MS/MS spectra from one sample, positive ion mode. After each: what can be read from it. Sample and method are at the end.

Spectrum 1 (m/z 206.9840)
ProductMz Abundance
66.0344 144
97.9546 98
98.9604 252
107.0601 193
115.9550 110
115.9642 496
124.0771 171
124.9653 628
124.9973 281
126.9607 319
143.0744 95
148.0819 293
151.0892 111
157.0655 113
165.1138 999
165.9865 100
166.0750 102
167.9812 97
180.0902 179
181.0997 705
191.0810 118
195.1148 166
No confident formula. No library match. It comes off at 388 s.

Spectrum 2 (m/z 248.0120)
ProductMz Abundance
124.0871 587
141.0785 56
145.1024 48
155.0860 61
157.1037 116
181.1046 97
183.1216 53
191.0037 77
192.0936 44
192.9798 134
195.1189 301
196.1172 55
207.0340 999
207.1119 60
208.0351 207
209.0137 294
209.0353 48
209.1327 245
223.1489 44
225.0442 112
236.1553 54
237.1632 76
Reads as siloxane background ion. It comes off at 388 s.

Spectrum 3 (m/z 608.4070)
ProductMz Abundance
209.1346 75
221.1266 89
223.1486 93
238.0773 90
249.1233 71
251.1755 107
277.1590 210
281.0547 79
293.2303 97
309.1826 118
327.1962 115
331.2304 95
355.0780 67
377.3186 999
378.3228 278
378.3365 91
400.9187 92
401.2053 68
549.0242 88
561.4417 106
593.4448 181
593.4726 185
Best ion formula, uncertain: C36H54N3O5+. It comes off at 381 s.

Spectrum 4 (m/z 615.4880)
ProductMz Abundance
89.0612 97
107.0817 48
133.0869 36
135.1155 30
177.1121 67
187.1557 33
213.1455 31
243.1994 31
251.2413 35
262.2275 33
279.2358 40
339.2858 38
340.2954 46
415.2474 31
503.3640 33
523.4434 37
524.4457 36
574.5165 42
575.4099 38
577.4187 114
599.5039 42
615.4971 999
No confident formula. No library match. It comes off at 384 s.

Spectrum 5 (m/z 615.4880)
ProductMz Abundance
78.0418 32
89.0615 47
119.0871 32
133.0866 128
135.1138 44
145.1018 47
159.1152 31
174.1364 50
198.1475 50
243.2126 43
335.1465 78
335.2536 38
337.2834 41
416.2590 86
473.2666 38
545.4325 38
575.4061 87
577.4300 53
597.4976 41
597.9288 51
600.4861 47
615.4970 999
No confident formula. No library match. It comes off at 383 s.

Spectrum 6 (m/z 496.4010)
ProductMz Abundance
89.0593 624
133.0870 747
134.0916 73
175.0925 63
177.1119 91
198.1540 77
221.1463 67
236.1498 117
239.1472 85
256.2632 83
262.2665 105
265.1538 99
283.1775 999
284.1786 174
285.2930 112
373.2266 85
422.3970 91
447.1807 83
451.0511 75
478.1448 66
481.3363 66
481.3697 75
Best ion formula, uncertain: C29H54NO5+. It comes off at 389 s.

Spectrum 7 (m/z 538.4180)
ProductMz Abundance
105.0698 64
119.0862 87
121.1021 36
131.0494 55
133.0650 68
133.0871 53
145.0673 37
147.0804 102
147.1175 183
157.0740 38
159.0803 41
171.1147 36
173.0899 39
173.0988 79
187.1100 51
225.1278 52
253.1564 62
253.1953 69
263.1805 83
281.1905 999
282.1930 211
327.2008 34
No confident formula. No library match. It comes off at 387 s.

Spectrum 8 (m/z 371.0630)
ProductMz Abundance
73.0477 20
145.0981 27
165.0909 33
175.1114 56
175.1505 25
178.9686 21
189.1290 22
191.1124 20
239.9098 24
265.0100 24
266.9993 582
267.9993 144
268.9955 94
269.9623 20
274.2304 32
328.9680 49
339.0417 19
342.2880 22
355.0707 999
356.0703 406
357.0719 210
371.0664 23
Reads as siloxane background ion. It comes off at 387 s.

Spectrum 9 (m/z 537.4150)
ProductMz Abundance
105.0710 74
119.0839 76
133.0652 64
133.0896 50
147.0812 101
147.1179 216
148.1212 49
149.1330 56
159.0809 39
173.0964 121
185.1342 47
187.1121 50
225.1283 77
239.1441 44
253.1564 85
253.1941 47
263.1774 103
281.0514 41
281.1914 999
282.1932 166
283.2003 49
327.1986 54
No confident formula. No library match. It comes off at 386 s.

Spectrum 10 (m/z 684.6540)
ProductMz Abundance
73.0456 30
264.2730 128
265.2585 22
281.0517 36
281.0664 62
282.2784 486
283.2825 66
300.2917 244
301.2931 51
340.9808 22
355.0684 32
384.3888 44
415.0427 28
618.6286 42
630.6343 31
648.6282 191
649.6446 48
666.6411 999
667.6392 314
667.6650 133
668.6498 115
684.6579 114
Mass differences fit H2O to 666.6411. Ion C42H86NO5+, likely [M+H]+ of C42H85NO5; structure open. Class: Sphingolipids. A better scan would help confirm this. It comes off at 384 s.

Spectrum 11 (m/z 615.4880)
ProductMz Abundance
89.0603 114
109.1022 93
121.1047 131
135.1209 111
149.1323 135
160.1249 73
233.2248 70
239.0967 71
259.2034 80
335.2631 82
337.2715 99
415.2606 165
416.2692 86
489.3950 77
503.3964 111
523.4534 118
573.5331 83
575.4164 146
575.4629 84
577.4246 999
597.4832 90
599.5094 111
No confident formula. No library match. It comes off at 385 s.

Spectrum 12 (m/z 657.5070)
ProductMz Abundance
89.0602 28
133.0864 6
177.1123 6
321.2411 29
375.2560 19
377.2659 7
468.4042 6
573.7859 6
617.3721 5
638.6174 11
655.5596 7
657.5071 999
Best ion formula, uncertain: C39H70NaO6+. It comes off at 390 s.

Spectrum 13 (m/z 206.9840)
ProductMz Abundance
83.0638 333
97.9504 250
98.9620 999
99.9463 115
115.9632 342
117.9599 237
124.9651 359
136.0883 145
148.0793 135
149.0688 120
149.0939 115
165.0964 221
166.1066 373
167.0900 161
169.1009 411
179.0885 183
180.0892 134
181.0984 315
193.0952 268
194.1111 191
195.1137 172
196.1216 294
No confident formula. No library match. It comes off at 386 s.

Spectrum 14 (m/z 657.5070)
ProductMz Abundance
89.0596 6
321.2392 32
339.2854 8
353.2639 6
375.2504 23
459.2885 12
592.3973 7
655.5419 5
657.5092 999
Best ion formula, uncertain: C39H70NaO6+. It comes off at 390 s.

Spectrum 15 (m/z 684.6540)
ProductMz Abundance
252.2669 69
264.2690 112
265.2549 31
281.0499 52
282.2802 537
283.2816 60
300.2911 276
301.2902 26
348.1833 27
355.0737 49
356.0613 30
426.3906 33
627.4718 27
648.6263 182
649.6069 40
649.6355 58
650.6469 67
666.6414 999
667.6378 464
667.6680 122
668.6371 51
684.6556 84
Mass differences fit H2O to 666.6414. Ion C42H86NO5+, likely [M+H]+ of C42H85NO5; structure open. A better scan would help confirm this. It comes off at 383 s.

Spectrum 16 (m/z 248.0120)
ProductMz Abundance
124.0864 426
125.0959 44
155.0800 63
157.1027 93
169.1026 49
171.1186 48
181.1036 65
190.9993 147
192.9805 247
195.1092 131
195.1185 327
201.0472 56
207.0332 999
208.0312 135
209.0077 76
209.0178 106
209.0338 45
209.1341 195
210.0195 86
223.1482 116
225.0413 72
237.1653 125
Reads as siloxane background ion. It comes off at 387 s.

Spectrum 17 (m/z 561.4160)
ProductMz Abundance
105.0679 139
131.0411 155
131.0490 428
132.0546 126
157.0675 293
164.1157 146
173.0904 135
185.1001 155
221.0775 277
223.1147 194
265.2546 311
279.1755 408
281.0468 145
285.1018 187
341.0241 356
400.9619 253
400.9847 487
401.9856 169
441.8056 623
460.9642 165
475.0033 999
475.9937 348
Best ion formula, uncertain: C34H57O6+. It comes off at 382 s.

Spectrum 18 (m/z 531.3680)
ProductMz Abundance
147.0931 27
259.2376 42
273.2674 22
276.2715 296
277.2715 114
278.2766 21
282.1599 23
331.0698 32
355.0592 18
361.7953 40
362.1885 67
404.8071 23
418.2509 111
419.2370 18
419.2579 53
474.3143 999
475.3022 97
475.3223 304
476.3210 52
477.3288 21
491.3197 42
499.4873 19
Formula candidates: C29H53N2NaO3P+ 0.15. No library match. It comes off at 384 s.

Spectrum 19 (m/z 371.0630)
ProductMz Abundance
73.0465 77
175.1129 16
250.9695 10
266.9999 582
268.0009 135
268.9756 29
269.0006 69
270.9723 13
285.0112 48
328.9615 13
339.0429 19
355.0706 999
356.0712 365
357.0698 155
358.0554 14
Reads as siloxane background ion. It comes off at 386 s.

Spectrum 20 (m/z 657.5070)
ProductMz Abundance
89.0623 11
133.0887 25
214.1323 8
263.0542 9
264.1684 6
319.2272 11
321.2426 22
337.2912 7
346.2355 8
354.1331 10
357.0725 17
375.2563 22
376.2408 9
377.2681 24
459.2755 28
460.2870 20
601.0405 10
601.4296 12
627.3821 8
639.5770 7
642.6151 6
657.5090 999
Best ion formula, uncertain: C39H70NaO6+. A better scan would help confirm this. It comes off at 389 s.

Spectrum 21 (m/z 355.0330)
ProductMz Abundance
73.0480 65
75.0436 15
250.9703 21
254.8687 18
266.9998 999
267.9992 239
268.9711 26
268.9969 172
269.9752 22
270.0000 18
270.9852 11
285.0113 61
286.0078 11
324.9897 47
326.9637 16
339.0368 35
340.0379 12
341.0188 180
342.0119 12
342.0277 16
Reads as siloxane background ion. It comes off at 383 s.

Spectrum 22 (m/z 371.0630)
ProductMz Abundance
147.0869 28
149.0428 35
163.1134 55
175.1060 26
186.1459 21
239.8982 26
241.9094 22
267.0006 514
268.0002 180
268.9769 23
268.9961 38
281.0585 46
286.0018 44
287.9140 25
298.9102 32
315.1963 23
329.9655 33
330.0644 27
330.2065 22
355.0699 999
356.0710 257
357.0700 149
Reads as siloxane background ion. It comes off at 387 s.

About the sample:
Mass spectrometer: Xevo TQ MS
Study design: Pure cultures of the hyperparasitic fungus Lecanicillium psalliotae were grown on different solid substrates (oats, brown rice, white rice, coffee) to compare their metabolite profiles. Runs include blanks and a pooled QC.
Run type: blank
Project: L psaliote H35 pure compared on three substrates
Tags: Hyperparasite fungi
